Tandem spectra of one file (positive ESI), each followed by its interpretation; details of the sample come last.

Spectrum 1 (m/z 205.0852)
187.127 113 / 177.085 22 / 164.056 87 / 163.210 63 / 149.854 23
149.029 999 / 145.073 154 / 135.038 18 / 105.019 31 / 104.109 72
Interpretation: Ion formula probably C12H13O3+. A better scan would help confirm this. Some main peaks are unassigned, so the spectrum may be mixed. Elutes at 21.8 min.

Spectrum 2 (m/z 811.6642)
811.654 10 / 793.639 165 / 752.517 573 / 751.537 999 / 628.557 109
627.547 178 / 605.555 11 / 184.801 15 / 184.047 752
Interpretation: Ion formula probably C47H92N2O6P+. A better scan would help confirm this. Some main peaks are unassigned, so the spectrum may be mixed. Elutes at 22.1 min.

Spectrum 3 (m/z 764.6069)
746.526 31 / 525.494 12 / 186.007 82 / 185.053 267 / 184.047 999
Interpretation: Ion formula probably C42H85NO8P+. What was isolated is the M+2 isotope of that ion. Elutes at 21.9 min.

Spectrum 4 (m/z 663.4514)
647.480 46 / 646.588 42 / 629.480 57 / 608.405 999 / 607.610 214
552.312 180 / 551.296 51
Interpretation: The ion is C42H64O4P+. A better scan would help confirm this. Some main peaks are unassigned, so the spectrum may be mixed. Elutes at 21.9 min.

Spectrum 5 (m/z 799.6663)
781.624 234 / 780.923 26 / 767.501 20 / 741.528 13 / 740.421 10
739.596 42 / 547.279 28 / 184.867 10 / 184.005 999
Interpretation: The ion is C46H92N2O6P+. A better scan would help confirm this. Some main peaks are unassigned, so the spectrum may be mixed. Elutes at 22.7 min.

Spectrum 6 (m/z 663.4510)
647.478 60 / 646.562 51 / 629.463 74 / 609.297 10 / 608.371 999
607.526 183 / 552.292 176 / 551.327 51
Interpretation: The ion is C42H64O4P+. A better scan would help confirm this. Some main peaks are unassigned, so the spectrum may be mixed. Elutes at 22.3 min.

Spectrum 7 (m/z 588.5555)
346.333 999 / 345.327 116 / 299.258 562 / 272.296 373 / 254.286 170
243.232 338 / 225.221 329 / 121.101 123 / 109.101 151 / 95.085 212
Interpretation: Low-mass fragments fit 121.101 C9H13+, 109.101 C8H13+, 95.085 C7H11+. Elutes at 22.6 min.

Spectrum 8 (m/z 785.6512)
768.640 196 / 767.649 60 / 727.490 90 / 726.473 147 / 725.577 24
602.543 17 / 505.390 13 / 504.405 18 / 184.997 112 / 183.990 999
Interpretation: Ion formula probably C45H90N2O6P+. A better scan would help confirm this. Elutes at 22.1 min.

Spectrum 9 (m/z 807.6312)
807.634 29 C45H89N2NaO6P+ (precursor) / 748.561 312 C42H80NNaO6P+ (loss of C3H9N) / 624.568 999 C40H75NNaO2+ / 602.587 27 / 584.575 29
264.268 15 / 262.253 22 / 146.982 107 C2H5NaO4P+
Interpretation: Tentatively the lipid SM 40:2;O2 (C45H89N2O6P, [M+Na]+). (p = 0.51). Elutes at 22.3 min.

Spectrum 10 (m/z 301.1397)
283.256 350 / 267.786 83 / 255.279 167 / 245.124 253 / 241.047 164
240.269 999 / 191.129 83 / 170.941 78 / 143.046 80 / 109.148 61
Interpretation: Ion formula probably C16H22NaO4+. This ion alone may not settle the call. Elutes at 22.0 min.

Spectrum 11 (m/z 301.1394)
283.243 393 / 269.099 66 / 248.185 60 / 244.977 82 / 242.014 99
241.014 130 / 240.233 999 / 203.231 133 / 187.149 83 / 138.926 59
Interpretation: The ion is C16H22NaO4+. This ion alone may not settle the call. Elutes at 22.3 min.

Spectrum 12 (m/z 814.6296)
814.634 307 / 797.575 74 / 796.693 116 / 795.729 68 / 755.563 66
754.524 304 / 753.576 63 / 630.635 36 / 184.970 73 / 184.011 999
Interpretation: Ion formula probably C46H89NO8P+. A better scan would help confirm this. Elutes at 22.1 min.

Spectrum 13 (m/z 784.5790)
784.581 122 C42H84NNaO8P+ (precursor) / 725.507 270 C39H75NaO8P+ (loss of C3H9N) / 601.516 619 C37H70NaO4+ / 579.534 559 C37H71O4+ / 469.268 20
441.237 50 C21H39NaO6P+ / 239.237 18 / 184.073 16 / 146.982 999 C2H5NaO4P+ / 95.085 15
Interpretation: Ion formula probably C42H84NNaO8P+. Class: Glycerophospholipids. (p = 0.63). Elutes at 22.0 min.

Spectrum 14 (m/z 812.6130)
794.662 59 / 793.707 29 / 753.500 157 / 752.545 270 / 751.791 38
671.547 35 / 628.497 55 / 524.361 27 / 488.174 24 / 184.000 999 C3H7NO6P+
Interpretation: Tentatively the lipid PC 38:3 (C46H86NO8P, [M+H]+). A better scan would help confirm this. (p = 0.69). Elutes at 21.8 min.

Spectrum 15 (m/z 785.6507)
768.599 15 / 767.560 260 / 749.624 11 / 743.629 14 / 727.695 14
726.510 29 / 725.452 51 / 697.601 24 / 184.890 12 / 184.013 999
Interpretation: Ion C45H90N2O6P+, likely [M+H]+ of C45H89N2O6P; structure open. (p = 0.84). Elutes at 22.4 min.

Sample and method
Acquired on: LTQ Velos ETD
Run type: pooled QC
Method: lipidomics LC-MS/MS positive mode
Project: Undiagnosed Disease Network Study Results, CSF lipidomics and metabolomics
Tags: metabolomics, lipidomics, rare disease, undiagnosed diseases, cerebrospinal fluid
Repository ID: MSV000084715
